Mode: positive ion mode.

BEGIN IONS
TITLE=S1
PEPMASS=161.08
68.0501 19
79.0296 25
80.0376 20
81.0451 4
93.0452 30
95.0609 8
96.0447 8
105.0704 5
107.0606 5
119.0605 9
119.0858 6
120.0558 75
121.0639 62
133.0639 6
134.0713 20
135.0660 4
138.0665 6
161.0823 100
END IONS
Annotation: Small ions: 107.0606 C6H7N2+, 96.0447 C5H6NO+, 95.0609 C5H7N2+, 93.0452 C5H5N2+, 79.0296 C4H3N2+, 68.0501 C4H6N+. Formula: undetermined. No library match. Retention time: 10.6 min.

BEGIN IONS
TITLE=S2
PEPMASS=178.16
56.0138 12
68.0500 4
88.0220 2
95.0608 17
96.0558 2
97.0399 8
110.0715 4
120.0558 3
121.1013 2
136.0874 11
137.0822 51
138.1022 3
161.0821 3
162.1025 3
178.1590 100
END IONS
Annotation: Small ions: 68.0500 C4H6N+. Formula: undetermined. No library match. Retention time: 10.5 min.

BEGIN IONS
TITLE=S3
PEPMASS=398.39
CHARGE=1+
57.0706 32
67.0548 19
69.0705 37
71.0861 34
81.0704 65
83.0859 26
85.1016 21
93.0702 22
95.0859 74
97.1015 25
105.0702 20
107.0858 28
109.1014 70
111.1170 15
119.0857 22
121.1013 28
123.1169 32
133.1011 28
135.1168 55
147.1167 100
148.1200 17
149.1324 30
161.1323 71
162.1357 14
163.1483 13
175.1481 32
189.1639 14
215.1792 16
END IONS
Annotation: Small ions: 163.1483 C12H19+, 161.1323 C12H17+, 149.1324 C11H17+, 147.1167 C11H15+, 135.1168 C10H15+, 133.1011 C10H13+, 123.1169 C9H15+, 119.0857 C9H11+, 111.1170 C8H15+, 109.1014 C8H13+, 107.0858 C8H11+, 105.0702 C8H9+, 97.1015 C7H13+, 95.0859 C7H11+, 93.0702 C7H9+, 85.1016 C6H13+, 83.0859 C6H11+, 81.0704 C6H9+, 71.0861 C5H11+, 69.0705 C5H9+, 67.0548 C5H7+, 57.0706 C4H9+. Formula: undetermined. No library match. Retention time: 10.3 min.

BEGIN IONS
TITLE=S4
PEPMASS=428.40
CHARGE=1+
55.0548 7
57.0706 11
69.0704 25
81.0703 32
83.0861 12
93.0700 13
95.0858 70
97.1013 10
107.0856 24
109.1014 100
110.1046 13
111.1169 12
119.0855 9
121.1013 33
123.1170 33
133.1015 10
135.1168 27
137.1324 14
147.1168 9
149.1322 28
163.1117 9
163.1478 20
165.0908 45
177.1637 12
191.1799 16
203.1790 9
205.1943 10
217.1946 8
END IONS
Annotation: Small ions: 163.1478 C12H19+, 149.1322 C11H17+, 147.1168 C11H15+, 137.1324 C10H17+, 135.1168 C10H15+, 133.1015 C10H13+, 123.1170 C9H15+, 119.0855 C9H11+, 111.1169 C8H15+, 109.1014 C8H13+, 107.0856 C8H11+, 97.1013 C7H13+, 95.0858 C7H11+, 93.0700 C7H9+, 83.0861 C6H11+, 81.0703 C6H9+, 69.0704 C5H9+, 57.0706 C4H9+, 55.0548 C4H7+. Formula: undetermined. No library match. Retention time: 10.2 min.

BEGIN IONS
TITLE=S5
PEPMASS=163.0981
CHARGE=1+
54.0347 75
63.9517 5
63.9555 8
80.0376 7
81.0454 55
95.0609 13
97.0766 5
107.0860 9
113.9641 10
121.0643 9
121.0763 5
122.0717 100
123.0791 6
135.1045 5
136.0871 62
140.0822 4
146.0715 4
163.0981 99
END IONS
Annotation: Small ions: 136.0871 C7H10N3+, 122.0717 C6H8N3+, 121.0763 C7H9N2+, 107.0860 C8H11+, 95.0609 C5H7N2+, 81.0454 C4H5N2+. Formula: undetermined. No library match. Retention time: 10.3 min.

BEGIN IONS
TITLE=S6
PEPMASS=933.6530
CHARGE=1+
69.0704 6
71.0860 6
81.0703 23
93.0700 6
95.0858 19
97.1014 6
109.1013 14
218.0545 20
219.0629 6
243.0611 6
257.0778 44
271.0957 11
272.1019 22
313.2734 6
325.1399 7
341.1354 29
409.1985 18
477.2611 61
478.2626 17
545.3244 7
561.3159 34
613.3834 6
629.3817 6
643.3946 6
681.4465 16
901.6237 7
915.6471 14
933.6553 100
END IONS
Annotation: Small ions: 109.1013 C8H13+, 97.1014 C7H13+, 95.0858 C7H11+, 93.0700 C7H9+, 81.0703 C6H9+, 71.0860 C5H11+, 69.0704 C5H9+. Formula: undetermined. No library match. Retention time: 10.3 min.

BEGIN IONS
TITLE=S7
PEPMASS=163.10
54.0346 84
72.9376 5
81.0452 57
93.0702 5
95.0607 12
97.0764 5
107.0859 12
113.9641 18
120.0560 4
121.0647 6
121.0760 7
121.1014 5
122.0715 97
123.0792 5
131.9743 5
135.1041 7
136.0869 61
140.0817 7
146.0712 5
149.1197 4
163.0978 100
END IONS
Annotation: Small ions: 122.0715 C6H8N3+, 107.0859 C8H11+, 95.0607 C5H7N2+, 81.0452 C4H5N2+, 54.0346 C3H4N+. Formula: undetermined. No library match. Retention time: 10.2 min.

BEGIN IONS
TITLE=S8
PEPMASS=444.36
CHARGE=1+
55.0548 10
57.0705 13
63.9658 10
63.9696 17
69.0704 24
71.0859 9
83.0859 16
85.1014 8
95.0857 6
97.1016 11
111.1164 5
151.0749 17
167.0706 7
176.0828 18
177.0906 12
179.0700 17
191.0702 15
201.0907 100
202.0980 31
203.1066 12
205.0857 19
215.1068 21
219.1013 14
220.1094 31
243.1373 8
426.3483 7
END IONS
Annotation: Small ions: 111.1164 C8H15+, 97.1016 C7H13+, 95.0857 C7H11+, 85.1014 C6H13+, 83.0859 C6H11+, 71.0859 C5H11+, 69.0704 C5H9+, 57.0705 C4H9+, 55.0548 C4H7+. Formula: undetermined. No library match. Retention time: 10.2 min.

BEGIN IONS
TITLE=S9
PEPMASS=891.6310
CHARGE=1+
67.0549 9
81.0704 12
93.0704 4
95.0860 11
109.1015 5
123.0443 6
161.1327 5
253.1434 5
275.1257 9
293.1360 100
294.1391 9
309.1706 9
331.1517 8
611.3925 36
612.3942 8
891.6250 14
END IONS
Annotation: Small ions: 123.0443 C7H7O2+, 109.1015 C8H13+, 95.0860 C7H11+, 81.0704 C6H9+, 67.0549 C5H7+. Formula: undetermined. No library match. Retention time: 10.3 min.

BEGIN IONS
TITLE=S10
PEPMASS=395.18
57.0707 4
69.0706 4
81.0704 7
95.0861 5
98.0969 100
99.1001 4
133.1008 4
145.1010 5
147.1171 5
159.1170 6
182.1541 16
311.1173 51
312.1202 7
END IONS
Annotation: Small ions: 159.1170 C12H15+, 147.1171 C11H15+, 145.1010 C11H13+, 98.0969 C6H12N+, 81.0704 C6H9+. Formula: undetermined. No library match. Retention time: 10.3 min.

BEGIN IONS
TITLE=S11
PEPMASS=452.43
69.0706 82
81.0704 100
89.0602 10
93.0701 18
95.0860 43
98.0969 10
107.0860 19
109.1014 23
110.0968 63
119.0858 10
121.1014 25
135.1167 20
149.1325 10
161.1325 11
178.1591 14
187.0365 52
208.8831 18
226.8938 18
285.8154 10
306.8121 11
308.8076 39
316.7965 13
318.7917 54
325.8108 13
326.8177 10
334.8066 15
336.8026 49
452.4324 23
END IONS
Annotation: Small ions: 161.1325 C12H17+, 149.1325 C11H17+, 135.1167 C10H15+, 119.0858 C9H11+, 110.0968 C7H12N+, 109.1014 C8H13+, 107.0860 C8H11+, 98.0969 C6H12N+, 95.0860 C7H11+, 93.0701 C7H9+, 89.0602 C4H9O2+, 81.0704 C6H9+, 69.0706 C5H9+. Formula: undetermined. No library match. Retention time: 10.5 min.

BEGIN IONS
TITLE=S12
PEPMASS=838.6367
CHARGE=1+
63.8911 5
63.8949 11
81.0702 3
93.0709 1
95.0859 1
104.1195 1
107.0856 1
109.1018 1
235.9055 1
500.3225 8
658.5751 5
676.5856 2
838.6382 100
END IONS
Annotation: Small ions: 109.1018 C8H13+, 107.0856 C8H11+, 95.0859 C7H11+, 81.0702 C6H9+. Formula: undetermined. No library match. Retention time: 10.6 min.

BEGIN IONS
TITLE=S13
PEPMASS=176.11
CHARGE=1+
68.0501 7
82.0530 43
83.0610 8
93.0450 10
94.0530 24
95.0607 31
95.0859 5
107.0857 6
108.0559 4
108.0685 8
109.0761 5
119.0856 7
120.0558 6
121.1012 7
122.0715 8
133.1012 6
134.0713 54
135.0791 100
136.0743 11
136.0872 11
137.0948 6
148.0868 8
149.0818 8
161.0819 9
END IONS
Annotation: Formula: undetermined. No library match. Retention time: 10.2 min.

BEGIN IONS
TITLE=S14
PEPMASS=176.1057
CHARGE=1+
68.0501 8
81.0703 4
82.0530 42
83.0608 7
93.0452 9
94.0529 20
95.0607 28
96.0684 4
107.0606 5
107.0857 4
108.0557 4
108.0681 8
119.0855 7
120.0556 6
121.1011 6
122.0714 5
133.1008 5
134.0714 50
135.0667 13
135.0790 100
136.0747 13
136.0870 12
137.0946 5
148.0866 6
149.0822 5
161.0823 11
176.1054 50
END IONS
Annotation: Small ions: 161.0823 C8H9N4+, 148.0866 C8H10N3+, 136.0870 C7H10N3+, 135.0667 C6H7N4+, 134.0714 C7H8N3+, 120.0556 C6H6N3+, 119.0855 C9H11+, 68.0501 C4H6N+. Formula: undetermined. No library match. Retention time: 10.4 min.

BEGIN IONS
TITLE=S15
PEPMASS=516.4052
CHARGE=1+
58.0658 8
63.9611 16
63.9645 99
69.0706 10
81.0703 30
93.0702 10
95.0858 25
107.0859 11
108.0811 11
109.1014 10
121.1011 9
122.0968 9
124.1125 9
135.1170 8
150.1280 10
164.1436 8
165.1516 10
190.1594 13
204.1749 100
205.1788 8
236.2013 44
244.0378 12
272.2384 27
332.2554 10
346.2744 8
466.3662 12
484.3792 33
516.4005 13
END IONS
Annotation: Small ions: 164.1436 C11H18N+, 150.1280 C10H16N+, 135.1170 C10H15+, 124.1125 C8H14N+, 122.0968 C8H12N+, 109.1014 C8H13+, 108.0811 C7H10N+, 107.0859 C8H11+, 95.0858 C7H11+, 93.0702 C7H9+, 81.0703 C6H9+, 69.0706 C5H9+, 58.0658 C3H8N+. Formula: undetermined. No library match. Retention time: 10.5 min.

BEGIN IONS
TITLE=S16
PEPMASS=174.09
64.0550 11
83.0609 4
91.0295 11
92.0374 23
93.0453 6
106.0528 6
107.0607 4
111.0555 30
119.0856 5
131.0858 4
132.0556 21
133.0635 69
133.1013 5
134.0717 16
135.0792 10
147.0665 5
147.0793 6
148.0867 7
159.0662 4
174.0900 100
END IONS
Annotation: Small ions: 147.0665 C7H7N4+, 134.0717 C7H8N3+, 132.0556 C7H6N3+, 131.0858 C10H11+, 119.0856 C9H11+, 107.0607 C6H7N2+. Formula: undetermined. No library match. Retention time: 10.2 min.

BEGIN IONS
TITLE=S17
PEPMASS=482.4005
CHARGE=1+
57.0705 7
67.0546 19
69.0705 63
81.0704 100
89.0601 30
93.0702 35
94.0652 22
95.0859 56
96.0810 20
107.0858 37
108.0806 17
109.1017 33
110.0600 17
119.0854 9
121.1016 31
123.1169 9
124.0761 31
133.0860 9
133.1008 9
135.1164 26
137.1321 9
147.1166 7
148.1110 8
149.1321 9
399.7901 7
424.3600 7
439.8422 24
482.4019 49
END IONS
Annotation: Small ions: 149.1321 C11H17+, 147.1166 C11H15+, 137.1321 C10H17+, 133.0860 C6H13O3+, 124.0761 C7H10NO+, 123.1169 C9H15+, 119.0854 C9H11+, 110.0600 C6H8NO+, 109.1017 C8H13+, 108.0806 C7H10N+, 107.0858 C8H11+, 96.0810 C6H10N+, 95.0859 C7H11+, 94.0652 C6H8N+, 93.0702 C7H9+, 89.0601 C4H9O2+, 81.0704 C6H9+, 69.0705 C5H9+, 67.0546 C5H7+, 57.0705 C4H9+. Often a marker: 89.0601 (polyethylene glycol unit); isomers are possible. Formula: undetermined. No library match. Retention time: 10.5 min.

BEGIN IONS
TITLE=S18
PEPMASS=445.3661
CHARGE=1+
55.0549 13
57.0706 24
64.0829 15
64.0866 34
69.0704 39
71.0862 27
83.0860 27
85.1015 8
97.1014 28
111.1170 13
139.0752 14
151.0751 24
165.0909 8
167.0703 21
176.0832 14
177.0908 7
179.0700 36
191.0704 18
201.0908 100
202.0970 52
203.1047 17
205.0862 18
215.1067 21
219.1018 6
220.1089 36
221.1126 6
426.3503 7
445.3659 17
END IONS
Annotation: Small ions: 111.1170 C8H15+, 97.1014 C7H13+, 85.1015 C6H13+, 83.0860 C6H11+, 71.0862 C5H11+, 69.0704 C5H9+, 57.0706 C4H9+, 55.0549 C4H7+. Formula: undetermined. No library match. Retention time: 10.2 min.

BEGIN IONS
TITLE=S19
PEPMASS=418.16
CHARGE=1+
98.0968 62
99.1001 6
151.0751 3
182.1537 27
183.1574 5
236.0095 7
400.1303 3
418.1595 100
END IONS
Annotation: [M+Na]+ of C18H26N4O4S; best candidate, uncertain: CC(C)CC(=O)N1CCCC(COc2cccc3c2C(N)=NS(=O)(=O)N3)C1. The selected precursor is its M+1 isotope peak. Confidence 0.60. Retention time: 10.3 min.

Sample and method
Species: Euphorbiaceae
Acquired on: Q-Exactive Plus
Preparation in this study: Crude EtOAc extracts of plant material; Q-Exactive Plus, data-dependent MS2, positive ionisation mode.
Setting: New Caledonia
Method: Q-Exactive Plus, ddMS2, positive mode
Extract: ethyl acetate
Material: plant crude extract
Study: New Caledonian Euphorbiaceae part1
